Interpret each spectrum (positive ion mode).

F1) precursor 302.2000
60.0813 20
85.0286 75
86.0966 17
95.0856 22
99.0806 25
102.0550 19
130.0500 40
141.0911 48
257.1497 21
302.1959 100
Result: By mass alone: 102.0550 C4H8NO2+, 95.0856 C7H11+, 86.0966 C5H12N+, 85.0286 C4H5O2+, 60.0813 C3H10N+. Possible markers: 86.0966 (leucine or isoleucine immonium), 85.0286 (the acylcarnitine marker). No formula scored well. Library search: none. Retention time: 135 s.

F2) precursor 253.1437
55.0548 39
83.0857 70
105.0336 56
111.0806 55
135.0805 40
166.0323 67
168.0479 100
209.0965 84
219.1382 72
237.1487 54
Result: The ion is C14H21O4+. Retention time: 135 s.
Assigned peaks: 55.0548 C4H7+ | 83.0857 C6H11+ | 105.0336 C7H5O+ | 111.0806 C7H11O+ | 135.0805 C9H11O+

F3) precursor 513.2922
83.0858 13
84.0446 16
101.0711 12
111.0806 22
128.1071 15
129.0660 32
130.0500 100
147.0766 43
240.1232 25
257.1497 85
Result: Ion formula probably C24H41N4O8+. Retention time: 135 s.
Assigned peaks: 83.0858 C6H11+ | 84.0446 C4H6NO+ | 101.0711 C4H9N2O+ | 111.0806 C7H11O+ | 128.1071 C7H14NO+ | 129.0660 C5H9N2O2+ | 130.0500 C5H8NO3+ | 147.0766 C5H11N2O3+ | 240.1232 C12H18NO4+ | 257.1497 C12H21N2O4+

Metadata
Source: Homo sapiens
Acquired on: Q Exactive
Study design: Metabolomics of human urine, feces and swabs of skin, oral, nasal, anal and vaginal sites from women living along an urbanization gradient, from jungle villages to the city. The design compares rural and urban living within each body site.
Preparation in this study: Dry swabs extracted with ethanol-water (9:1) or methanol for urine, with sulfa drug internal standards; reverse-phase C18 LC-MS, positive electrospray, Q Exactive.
This injection: clinical group: healthy; extract: methanol; method: C18 positive ESI, Q Exactive; material: urine
Title: Amerindians UrbanizationGradient
Repository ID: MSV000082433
